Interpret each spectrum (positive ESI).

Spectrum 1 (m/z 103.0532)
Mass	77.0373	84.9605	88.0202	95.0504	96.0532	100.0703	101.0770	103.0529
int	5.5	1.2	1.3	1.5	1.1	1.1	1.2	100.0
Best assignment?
Tentative composition C8H7+. May be an in-source fragment. Retention 60 s.

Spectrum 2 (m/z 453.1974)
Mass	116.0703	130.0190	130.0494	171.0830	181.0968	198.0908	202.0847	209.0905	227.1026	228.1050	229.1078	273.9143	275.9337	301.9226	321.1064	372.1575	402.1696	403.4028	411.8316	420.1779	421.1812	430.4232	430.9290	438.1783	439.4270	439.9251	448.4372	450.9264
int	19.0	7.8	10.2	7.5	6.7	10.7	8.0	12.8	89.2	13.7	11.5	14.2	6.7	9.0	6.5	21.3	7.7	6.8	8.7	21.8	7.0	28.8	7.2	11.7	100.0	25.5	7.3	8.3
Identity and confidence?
Possibly a dimer of the ion at 227.1026. Small ions: 116.0703 C5H10NO2+. Retention 87 s.

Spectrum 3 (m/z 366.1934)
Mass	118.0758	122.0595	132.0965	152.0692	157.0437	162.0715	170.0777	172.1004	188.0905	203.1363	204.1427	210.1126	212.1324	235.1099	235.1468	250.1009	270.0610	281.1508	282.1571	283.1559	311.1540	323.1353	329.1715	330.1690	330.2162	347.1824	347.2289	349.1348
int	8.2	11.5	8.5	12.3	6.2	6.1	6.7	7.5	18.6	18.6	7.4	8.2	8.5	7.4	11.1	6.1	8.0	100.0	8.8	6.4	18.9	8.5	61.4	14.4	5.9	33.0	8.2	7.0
assignment	-	C7H8NO+	-	C8H10NO2+	-	-	-	-	C9H10N5+	-	-	-	-	C17H15O+	-	-	-	-	-	-	-	-	-	C20H20N5+ (2 H2O lost)	-	-	-	-
What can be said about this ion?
Likely formula C10H10N2O ([2M+NH4]+, ion C20H24N5O2+). This ion alone may not settle the call. Retention 108 s.

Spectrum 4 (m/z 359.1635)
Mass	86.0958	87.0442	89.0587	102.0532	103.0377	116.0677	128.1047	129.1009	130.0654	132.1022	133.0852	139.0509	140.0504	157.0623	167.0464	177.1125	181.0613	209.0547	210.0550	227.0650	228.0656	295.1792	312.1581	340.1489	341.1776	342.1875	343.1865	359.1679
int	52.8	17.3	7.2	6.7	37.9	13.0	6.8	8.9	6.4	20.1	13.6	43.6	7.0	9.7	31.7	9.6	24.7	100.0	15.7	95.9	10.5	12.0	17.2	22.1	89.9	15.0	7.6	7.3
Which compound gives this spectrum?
Small ions: 103.0377 C4H7O3+, 102.0532 C4H8NO2+, 89.0587 C4H9O2+, 87.0442 C4H7O2+, 86.0958 C5H12N+. Retention 154 s.

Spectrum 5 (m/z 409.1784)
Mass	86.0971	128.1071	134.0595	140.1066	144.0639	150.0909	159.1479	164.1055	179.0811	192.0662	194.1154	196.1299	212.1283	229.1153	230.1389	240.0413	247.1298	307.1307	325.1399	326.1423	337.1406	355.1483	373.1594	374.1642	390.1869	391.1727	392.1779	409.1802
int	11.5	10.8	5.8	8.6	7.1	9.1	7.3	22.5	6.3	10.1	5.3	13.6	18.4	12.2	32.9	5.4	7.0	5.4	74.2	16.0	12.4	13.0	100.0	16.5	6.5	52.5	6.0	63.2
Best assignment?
Neutral losses: 3 H2O to 355.1483, C6H12O6 to 229.1153. Small ions: 86.0971 C5H12N+. Retention 43 s.

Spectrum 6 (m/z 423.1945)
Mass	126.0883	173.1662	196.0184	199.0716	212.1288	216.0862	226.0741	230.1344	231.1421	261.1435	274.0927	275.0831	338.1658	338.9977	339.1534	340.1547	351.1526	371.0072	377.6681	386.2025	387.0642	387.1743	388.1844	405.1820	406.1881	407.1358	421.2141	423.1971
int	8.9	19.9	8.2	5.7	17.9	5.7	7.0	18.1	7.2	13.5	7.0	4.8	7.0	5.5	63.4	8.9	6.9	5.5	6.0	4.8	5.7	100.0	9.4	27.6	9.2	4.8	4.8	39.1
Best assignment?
Neutral losses: H2O to 405.1820, 2 H2O to 387.1743, C6H10O5 to 261.1435. Retention 60 s.

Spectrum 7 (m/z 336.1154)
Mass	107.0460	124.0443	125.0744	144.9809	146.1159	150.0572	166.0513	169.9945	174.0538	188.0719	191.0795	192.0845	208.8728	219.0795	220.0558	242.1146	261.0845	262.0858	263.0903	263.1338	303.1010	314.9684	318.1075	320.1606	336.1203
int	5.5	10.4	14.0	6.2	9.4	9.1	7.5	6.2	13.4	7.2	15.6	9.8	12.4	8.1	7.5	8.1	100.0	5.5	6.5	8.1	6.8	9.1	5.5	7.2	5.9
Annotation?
Neutral losses: C2H5NO2 to 261.0845. Ranked ion formulas (unconfirmed): C16H19FN3O2S+ 0.83. If right, neutral C16H18FN3O2S, [M+H]+. If C16H19FN3O2S+: fragment formulas: 318.1075 C16H17FN3OS+, 261.0845 C14H14FN2S+, 242.1146 C15H16NO2+, 219.0795 C13H12FO2+, 191.0795 C10H11N2O2+, 188.0719 C8H14NO2S+, 174.0538 C10H8NO2+, 150.0572 C5H12NO2S+, 125.0744 C8H10F+. Retention 74 s.

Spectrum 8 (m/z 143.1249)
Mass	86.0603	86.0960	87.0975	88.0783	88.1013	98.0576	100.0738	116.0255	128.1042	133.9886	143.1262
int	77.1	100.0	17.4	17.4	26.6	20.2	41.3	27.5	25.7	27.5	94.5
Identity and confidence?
Unassigned. Retention 35 s.

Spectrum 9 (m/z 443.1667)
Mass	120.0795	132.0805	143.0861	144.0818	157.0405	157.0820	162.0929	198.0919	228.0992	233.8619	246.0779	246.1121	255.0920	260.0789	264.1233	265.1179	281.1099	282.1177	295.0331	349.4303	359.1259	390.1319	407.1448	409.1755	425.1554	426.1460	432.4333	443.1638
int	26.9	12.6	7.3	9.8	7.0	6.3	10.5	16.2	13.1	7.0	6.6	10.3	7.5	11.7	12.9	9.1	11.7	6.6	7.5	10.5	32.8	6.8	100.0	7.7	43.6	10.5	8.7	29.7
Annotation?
Neutral losses: H2O to 425.1554, 2 H2O to 407.1448, C6H10O5 to 281.1099. Small ions: 132.0805 C9H10N+. Ranked ion formulas (unconfirmed): C20H31N2O5S2+ 0.13. Retention 76 s.

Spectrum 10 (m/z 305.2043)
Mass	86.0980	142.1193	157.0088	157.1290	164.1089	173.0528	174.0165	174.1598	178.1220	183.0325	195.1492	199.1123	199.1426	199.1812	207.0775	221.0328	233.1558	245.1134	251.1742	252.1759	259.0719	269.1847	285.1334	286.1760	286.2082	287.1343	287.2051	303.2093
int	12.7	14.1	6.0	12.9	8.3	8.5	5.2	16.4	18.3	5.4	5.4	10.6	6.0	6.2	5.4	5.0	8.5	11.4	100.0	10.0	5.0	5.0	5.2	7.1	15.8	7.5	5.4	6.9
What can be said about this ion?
Small ions: 174.1598 C8H20N3O+. Retention 99 s.

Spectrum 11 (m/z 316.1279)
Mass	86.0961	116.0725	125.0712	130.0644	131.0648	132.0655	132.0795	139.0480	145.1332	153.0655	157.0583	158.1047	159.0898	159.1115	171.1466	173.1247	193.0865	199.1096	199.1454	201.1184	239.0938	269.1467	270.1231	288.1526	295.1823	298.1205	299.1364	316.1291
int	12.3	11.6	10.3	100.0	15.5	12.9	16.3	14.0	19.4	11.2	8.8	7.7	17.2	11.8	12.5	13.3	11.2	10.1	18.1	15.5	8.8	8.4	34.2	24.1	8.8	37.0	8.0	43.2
assignment	C5H12N+	-	C6H9N2O+	C9H8N+	-	C5H10NO3+	C9H10N+	C6H7N2O2+	-	C7H9N2O2+	C6H9N2O3+	-	C10H11N2+	-	-	-	C11H13O3+	C14H15O+	-	-	-	-	C15H16N3O2+ (CH2O2 lost)	-	-	-	-	precursor
Annotation?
Tentative composition C16H18N3O4+. Retention 150 s.
Ranked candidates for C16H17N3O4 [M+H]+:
  PyroGlu-Trp, O=C1CCC(C(=O)NC(Cc2c[nH]c3ccccc23)C(=O)O)N1 (14%)
  other (86%)

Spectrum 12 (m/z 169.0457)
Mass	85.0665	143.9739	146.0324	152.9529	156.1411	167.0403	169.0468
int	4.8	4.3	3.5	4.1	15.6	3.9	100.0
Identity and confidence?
Tentative composition C6H10NaO4+. This ion alone may not settle the call. Retention 97 s.

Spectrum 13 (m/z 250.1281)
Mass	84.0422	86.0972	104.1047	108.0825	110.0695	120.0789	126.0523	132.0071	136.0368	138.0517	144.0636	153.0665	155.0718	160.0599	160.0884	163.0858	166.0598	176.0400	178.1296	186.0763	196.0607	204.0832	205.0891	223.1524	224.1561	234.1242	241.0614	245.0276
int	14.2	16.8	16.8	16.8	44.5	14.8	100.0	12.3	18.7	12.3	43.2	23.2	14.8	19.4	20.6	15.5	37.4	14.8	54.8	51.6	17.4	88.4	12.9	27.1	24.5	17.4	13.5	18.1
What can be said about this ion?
Small ions: 104.1047 C5H14NO+, 86.0972 C5H12N+. Retention 60 s.

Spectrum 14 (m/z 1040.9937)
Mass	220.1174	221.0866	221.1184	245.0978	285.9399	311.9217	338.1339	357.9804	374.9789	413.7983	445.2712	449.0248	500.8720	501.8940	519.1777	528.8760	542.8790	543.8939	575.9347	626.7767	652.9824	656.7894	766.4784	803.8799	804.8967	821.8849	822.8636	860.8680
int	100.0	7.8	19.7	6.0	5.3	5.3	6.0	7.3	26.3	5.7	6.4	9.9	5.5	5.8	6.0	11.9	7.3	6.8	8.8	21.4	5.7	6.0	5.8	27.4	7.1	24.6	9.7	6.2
assignment	C9H18NO5+	-	-	-	-	-	-	-	-	-	-	-	-	-	-	-	-	-	-	-	-	-	-	-	-	C59H113+	C54H112NO3+	C57H114NO3+
Best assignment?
Tentative composition C68H130NO5+. Retention 80 s.

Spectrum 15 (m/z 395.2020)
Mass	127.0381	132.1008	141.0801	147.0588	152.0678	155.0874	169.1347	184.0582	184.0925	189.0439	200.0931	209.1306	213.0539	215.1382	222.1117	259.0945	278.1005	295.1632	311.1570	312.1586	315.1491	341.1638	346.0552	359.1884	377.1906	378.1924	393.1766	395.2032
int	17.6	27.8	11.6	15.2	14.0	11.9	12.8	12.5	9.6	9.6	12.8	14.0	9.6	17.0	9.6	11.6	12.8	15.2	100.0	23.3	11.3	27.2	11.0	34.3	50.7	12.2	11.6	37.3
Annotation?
Neutral losses: H2O to 377.1906, C6H12O6 to 215.1382. Retention 106 s.

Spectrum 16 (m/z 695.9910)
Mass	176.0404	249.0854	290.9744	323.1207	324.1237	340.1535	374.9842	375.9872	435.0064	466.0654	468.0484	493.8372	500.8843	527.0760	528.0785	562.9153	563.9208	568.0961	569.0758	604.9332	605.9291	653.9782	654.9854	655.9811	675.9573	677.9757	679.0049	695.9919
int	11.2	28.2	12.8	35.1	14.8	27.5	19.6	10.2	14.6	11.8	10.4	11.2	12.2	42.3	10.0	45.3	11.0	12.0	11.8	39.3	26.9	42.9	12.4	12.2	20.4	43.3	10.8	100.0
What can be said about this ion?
Neutral losses: H2O to 677.9757, C2H2O to 653.9782. Retention 66 s.

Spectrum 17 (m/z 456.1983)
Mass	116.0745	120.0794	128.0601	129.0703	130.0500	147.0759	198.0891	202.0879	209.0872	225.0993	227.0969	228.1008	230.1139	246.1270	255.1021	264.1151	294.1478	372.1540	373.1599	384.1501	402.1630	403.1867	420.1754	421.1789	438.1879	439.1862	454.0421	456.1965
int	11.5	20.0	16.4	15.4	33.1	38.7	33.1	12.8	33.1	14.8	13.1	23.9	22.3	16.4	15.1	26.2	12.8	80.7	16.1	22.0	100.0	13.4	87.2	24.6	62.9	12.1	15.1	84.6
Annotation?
Neutral losses: H2O to 438.1879, 2 H2O to 420.1754, 3 H2O to 402.1630, C6H10O5 to 294.1478. Ranked ion formulas (unconfirmed): C23H31NNaO7+ 0.46; C20H30N3O9+ 0.12. Retention 77 s.

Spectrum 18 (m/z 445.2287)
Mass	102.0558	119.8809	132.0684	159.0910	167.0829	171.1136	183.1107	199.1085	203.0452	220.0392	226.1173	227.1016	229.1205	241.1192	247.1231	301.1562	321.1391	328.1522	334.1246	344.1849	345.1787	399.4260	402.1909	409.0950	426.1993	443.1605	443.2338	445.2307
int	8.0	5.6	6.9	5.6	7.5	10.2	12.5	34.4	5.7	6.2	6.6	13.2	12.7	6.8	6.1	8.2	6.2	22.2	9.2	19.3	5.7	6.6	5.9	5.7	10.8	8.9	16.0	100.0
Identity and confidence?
Small ions: 102.0558 C4H8NO2+. Ranked ion formulas (unconfirmed): C19H33N4O8+ 0.10. Retention 134 s.

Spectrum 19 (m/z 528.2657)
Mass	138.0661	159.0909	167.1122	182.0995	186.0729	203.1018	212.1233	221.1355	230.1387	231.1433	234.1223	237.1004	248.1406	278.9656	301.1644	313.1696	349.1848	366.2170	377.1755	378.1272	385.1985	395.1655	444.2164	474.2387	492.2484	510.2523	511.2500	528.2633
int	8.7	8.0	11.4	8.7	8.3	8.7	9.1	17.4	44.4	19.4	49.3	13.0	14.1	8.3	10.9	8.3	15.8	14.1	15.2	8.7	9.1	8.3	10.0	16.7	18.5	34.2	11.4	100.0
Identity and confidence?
Neutral losses: H2O to 510.2523. Ranked ion formulas (unconfirmed): C26H39N3NaO7+ 0.13. Retention 128 s.

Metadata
Organism: Homo sapiens
Acquired on: maXis
Study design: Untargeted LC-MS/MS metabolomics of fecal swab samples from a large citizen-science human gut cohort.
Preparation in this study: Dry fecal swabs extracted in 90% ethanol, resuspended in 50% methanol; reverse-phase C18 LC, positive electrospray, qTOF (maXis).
Material: feces
Extract: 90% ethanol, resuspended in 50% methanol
Clinical group: unhealthy (not otherwise specified)
Project: AmericanGut3K dataset
Keywords: Fecal
